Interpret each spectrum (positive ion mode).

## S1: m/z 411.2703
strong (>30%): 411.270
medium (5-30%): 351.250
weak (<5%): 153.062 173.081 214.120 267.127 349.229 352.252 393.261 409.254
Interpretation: Ion C21H40NaO6+, likely [M+Na]+ of C21H40O6; structure open. This scan alone may not settle the call. RT = 294 s.
Annotated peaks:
  411.270 C21H40NaO6+ (precursor)
  393.261 C21H38NaO5+ (H2O lost)
  351.250 C19H36NaO4+ (C2H4O2 lost)
  173.081 C8H13O4+

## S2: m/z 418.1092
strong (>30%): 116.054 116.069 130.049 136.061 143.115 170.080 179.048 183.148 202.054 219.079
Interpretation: Low-mass fragments fit 116.069 C5H10NO2+. RT = 270 s

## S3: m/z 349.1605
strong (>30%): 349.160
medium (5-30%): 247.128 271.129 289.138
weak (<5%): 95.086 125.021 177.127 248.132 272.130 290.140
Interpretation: Ion C17H26NaO6+, likely [M+Na]+ of C17H26O6; structure open. This ion alone may not settle the call. RT = 296 s.
Annotated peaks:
  349.160 C17H26NaO6+ (precursor)
  289.138 C15H22NaO4+ (C2H4O2 lost)
  271.129 C15H20NaO3+ (C2H6O3 lost)
  247.128 C13H20NaO3+
  177.127 C12H17O+
  125.021 C4H6NaO3+
  95.086 C7H11+

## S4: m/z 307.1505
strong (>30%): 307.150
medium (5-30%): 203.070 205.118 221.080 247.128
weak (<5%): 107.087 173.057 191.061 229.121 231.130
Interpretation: Tentative composition C15H24NaO5+. RT = 292 s

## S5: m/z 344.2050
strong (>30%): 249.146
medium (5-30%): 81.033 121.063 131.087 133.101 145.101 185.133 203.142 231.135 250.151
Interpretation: Ion C17H30NO6+, likely [M+NH4]+ of C17H26O6; structure open. RT = 297 s.
Annotated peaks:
  249.146 C15H21O3+ (C2H9NO3 lost)
  203.142 C14H19O+
  185.133 C14H17+
  145.101 C11H13+
  133.101 C10H13+
  131.087 C10H11+
  121.063 C8H9O+
  81.033 C5H5O+

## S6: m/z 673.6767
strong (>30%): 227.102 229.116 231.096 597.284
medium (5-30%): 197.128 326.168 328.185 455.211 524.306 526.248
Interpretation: Unassigned. RT = 274 s

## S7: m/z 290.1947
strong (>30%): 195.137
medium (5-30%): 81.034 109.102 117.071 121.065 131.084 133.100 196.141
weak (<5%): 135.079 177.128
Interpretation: Ranked ion formulas (unconfirmed): C14H28NO5+ (90% of fragment height). If C14H28NO5+: main product ions: 195.137 C12H19O2+, 177.128 C12H17O+, 135.079 C9H11O+, 133.100 C10H13+, 131.084 C10H11+, 121.065 C8H9O+, 117.071 C9H9+, 109.102 C8H13+, 81.034 C5H5O+. RT = 279 s

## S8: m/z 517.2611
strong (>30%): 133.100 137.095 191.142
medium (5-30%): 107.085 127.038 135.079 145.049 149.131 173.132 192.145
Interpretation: Tentatively Gusanlungionoside A, CC1=CC(=O)CC(C)(C)C1C=CC(C)OC1OC(CO)C(O)C(O)C1OC1OC(C)C(O)C(O)C1O or a related isomer (C25H40O11, [M+H]+). RT = 263 s.
Annotated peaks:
  191.142 C13H19O+
  173.132 C13H17+
  149.131 C11H17+
  145.049 C6H9O4+
  137.095 C9H13O+
  135.079 C9H11O+
  133.100 C10H13+
  127.038 C6H7O3+
  107.085 C8H11+

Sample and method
Source given for the study: food metagenome
MS platform: maXis
Run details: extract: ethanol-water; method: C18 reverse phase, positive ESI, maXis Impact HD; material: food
Title: GFOP - Food - Plate1-26;28
